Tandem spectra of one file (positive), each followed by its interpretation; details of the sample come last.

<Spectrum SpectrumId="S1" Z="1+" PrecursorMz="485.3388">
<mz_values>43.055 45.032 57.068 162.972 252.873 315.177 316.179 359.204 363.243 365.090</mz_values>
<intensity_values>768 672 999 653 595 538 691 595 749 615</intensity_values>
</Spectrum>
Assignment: Small ions: 45.032 C2H5O+, 43.055 C3H7+. Retention 940 s. CE 20.

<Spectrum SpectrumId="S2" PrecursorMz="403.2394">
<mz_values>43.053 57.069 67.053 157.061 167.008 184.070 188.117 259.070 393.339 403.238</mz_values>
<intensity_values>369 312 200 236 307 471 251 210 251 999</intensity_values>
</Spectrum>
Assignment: Small ions: 57.069 C4H9+, 43.053 C3H7+. Retention 940 s. CE 20.

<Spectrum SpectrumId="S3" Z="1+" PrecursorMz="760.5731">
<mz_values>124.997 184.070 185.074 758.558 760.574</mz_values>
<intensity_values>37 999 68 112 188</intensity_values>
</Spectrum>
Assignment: Likely formula C42H82NO8P ([M+H]+, ion C42H83NO8P+). Class: Glycerophospholipids. A better scan would help confirm this. Retention 940 s. CE 20.
Peaks: 184.070 = C5H15NO4P+; 760.574 = C42H83NO8P+ (precursor)

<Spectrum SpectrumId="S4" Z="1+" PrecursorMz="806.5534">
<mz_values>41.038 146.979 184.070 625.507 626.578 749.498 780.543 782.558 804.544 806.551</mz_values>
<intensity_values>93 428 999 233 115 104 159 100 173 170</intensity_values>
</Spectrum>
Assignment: Small ions: 41.038 C3H5+. Retention 940 s. CE 20.

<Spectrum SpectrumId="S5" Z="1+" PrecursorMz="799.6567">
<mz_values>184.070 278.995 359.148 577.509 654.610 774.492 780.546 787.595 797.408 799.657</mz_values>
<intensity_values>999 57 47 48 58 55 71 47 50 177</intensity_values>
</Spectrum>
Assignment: Ion formula C46H92N2O6P+; adduct and structure open. A better scan would help confirm this. The spectrum may be mixed. Retention 940 s. CE 20.

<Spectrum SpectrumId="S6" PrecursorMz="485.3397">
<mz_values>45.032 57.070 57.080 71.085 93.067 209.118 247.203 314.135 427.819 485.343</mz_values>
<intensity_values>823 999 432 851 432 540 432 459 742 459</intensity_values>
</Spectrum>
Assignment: Small ions: 71.085 C5H11+, 57.070 C4H9+, 45.032 C2H5O+. Retention 941 s. CE 20.

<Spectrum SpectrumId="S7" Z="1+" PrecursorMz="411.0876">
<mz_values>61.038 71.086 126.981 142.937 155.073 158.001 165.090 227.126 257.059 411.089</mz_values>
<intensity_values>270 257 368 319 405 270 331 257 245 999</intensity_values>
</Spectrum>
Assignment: Small ions: 71.086 C5H11+. Retention 941 s. CE 20.

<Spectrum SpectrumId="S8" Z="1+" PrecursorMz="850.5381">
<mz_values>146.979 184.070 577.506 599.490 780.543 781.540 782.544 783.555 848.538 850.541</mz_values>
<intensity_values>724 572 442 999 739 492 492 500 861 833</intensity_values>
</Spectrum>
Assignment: Unknown. Retention 941 s. CE 20.

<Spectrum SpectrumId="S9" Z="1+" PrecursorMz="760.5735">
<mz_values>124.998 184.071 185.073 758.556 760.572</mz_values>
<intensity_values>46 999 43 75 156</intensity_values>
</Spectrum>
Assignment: Likely formula C42H82NO8P ([M+H]+, ion C42H83NO8P+). Class: Glycerophospholipids. A better scan would help confirm this. Retention 941 s. CE 20.
Peaks: 124.998 = C2H6O4P+; 184.071 = C5H15NO4P+; 760.572 = C42H83NO8P+ (precursor)

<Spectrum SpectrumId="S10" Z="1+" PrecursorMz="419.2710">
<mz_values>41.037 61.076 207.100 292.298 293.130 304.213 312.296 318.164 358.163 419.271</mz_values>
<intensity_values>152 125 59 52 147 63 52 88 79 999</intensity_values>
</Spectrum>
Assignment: Small ions: 61.076 C2H9N2+, 41.037 C3H5+. Retention 941 s. CE 20.

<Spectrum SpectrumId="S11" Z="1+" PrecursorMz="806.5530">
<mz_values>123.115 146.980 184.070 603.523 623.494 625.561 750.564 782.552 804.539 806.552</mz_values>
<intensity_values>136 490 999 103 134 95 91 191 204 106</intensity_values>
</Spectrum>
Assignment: Ion formula probably C46H79NO8P+. The selected precursor is its M+2 isotope peak. Retention 941 s. CE 20.

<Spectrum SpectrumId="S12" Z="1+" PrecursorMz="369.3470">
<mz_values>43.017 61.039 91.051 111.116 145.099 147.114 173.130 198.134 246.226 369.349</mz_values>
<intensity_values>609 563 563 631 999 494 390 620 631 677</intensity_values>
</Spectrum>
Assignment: Small ions: 111.116 C8H15+, 43.017 C2H3O+. Retention 942 s. CE 20.

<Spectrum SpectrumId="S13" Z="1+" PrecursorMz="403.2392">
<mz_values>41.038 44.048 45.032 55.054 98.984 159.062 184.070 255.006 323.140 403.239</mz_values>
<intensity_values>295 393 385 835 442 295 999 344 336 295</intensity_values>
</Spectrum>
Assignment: Small ions: 55.054 C4H7+, 45.032 C2H5O+, 44.048 C2H6N+, 41.038 C3H5+. Retention 942 s. CE 20.

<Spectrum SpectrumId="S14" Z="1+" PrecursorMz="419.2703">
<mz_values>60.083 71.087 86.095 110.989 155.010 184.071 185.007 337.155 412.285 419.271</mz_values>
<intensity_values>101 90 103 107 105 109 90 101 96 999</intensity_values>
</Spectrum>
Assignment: Small ions: 86.095 C5H12N+, 71.087 C5H11+. Retention 942 s. CE 20.

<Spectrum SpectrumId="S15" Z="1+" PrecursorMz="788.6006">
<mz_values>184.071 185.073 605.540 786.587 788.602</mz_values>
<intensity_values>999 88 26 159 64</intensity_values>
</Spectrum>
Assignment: Ion formula probably C44H85NO8P+. The selected precursor is its M+2 isotope peak. The spectrum may be mixed. Retention 943 s. CE 20.

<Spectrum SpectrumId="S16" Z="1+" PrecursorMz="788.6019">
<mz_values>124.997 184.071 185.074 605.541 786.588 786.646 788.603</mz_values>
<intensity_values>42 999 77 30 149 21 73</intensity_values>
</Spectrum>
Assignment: Ion formula probably C44H85NO8P+. Class: Glycerophospholipids. The selected precursor is its M+2 isotope peak. Retention 943 s. CE 20.

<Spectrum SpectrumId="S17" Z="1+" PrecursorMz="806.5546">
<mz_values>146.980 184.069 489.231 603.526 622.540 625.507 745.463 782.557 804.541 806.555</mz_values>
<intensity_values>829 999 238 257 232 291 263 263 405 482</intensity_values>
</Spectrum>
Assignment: Ion formula probably C46H81NO8P+. A better scan would help confirm this. Retention 944 s. CE 20.

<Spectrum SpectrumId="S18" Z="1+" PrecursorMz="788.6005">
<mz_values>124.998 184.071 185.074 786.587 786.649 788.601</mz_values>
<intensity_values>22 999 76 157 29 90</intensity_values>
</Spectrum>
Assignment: Ion formula probably C44H85NO8P+. The selected precursor is its M+2 isotope peak. Retention 944 s. CE 20.

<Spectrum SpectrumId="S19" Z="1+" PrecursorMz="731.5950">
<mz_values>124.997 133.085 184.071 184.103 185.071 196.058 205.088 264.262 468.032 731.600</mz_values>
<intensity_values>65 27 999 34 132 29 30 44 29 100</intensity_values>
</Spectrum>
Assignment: Ion formula probably C41H84N2O6P+. A better scan would help confirm this. Retention 945 s. CE 20.
Peaks: 124.997 = C4HN2O3+; 184.071 = C5H15NO4P+; 731.600 = C41H84N2O6P+ (precursor)

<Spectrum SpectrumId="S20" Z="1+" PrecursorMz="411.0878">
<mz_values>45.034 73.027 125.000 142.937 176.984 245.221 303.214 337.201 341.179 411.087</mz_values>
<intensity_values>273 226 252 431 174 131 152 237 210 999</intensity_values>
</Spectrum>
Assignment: Small ions: 73.027 C3H5O2+, 45.034 C2H5O+. Retention 945 s. CE 20.

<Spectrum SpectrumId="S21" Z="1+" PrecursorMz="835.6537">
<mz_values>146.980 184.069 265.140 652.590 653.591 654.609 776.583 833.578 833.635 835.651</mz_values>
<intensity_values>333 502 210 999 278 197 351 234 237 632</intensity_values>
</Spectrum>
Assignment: A weak lead: SM 42:2;O2, C47H93N2O6P, [M+Na]+. A better scan would help confirm this. Retention 945 s. CE 20.
Peaks: 776.583 = C44H84NNaO6P+ (loss of C3H9N)

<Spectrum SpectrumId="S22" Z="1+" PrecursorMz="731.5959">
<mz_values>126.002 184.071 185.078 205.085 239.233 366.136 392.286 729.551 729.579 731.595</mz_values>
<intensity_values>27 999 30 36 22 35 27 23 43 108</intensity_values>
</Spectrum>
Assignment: Ion formula probably C41H84N2O6P+. Retention 946 s. CE 20.
Peaks: 184.071 = C5H15NO4P+; 731.595 = C41H84N2O6P+ (precursor)

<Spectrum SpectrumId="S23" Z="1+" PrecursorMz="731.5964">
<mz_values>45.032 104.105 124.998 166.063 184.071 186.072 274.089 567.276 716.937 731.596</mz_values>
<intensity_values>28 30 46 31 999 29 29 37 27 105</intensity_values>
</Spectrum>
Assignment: Ion formula C41H84N2O6P+; adduct and structure open. A better scan would help confirm this. Retention 946 s. CE 20.
Peaks: 184.071 = C5H15NO4P+; 731.596 = C41H84N2O6P+ (precursor)

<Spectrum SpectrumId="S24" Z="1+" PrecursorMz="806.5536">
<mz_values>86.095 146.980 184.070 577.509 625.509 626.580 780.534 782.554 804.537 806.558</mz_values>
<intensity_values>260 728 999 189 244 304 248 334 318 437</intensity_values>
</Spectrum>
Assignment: Small ions: 86.095 C5H12N+. Commonly read as 86.095 (leucine or isoleucine immonium), though other structures fit. Retention 946 s. CE 20.

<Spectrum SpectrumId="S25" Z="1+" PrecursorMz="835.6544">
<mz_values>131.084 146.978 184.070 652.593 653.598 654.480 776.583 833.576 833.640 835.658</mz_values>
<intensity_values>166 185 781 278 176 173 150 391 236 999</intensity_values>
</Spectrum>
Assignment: Ion formula probably C47H93N2NaO6P+. A better scan would help confirm this. Retention 947 s. CE 20.
Peaks: 776.583 = C44H84NNaO6P+ (loss of C3H9N); 835.658 = C47H93N2NaO6P+ (precursor)

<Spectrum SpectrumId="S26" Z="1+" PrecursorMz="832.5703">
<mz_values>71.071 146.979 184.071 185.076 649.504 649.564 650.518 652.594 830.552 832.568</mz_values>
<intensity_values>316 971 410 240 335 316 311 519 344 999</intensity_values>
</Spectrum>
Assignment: Ion formula probably C46H84NNaO8P+. A better scan would help confirm this. Retention 947 s. CE 20.
Peaks: 185.076 = C7H14NaO4+

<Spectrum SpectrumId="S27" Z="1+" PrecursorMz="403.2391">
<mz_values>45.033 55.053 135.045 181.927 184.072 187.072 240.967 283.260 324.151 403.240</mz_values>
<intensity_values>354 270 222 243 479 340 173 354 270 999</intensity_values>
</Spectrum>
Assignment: Small ions: 55.053 C4H7+, 45.033 C2H5O+. Retention 947 s. CE 20.

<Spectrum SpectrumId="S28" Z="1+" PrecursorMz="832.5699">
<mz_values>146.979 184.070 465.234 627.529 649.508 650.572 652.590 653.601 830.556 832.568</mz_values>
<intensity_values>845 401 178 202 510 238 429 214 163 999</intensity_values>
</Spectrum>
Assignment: Ion formula probably C46H84NNaO8P+. A better scan would help confirm this. Retention 947 s. CE 20.

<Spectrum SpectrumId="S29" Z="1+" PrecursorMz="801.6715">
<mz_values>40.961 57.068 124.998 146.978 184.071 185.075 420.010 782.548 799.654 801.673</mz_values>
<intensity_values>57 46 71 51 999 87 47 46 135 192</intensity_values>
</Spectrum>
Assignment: A weak lead: SM 41:2;O2, C46H91N2O6P, [M+H]+. The selected precursor is its M+2 isotope peak. Retention 947 s. CE 20.

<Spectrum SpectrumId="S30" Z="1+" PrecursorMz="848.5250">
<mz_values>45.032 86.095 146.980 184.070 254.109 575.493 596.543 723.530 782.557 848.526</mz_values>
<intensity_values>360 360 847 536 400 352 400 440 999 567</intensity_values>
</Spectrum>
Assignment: Small ions: 86.095 C5H12N+, 45.032 C2H5O+. Commonly read as 86.095 (leucine or isoleucine immonium), though other structures fit. Retention 947 s. CE 20.

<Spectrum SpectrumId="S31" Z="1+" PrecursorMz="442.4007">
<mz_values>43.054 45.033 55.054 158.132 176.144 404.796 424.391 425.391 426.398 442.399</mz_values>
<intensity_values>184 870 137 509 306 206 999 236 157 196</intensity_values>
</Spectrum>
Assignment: Precursor loses H2O to 424.391. Small ions: 55.054 C4H7+, 45.033 C2H5O+, 43.054 C3H7+. Retention 948 s. CE 20.

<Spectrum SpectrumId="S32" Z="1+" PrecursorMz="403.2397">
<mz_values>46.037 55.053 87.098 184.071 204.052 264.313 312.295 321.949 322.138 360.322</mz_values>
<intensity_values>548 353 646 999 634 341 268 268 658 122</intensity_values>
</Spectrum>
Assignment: Small ions: 55.053 C4H7+. Retention 948 s. CE 20.

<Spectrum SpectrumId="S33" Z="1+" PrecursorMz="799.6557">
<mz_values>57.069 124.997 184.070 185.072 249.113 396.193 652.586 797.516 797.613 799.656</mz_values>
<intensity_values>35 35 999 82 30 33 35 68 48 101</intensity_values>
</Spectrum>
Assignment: Probably SM 41:2;O2, C46H91N2O6P, as [M+H]+. Retention 948 s. CE 20.
Peaks: 184.070 = C5H15NO4P+; 799.656 = C46H92N2O6P+ (precursor)

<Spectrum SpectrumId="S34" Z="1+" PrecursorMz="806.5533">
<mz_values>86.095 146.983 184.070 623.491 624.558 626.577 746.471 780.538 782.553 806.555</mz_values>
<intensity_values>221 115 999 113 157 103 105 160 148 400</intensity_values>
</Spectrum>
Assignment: Ion formula probably C44H80NNaO8P+. The selected precursor is its M+2 isotope peak. Retention 949 s. CE 20.

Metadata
Source: Homo sapiens
Mass spectrometer: Bruker TIMS tof MS
Material: urine
Extract: untreated raw urine
Sample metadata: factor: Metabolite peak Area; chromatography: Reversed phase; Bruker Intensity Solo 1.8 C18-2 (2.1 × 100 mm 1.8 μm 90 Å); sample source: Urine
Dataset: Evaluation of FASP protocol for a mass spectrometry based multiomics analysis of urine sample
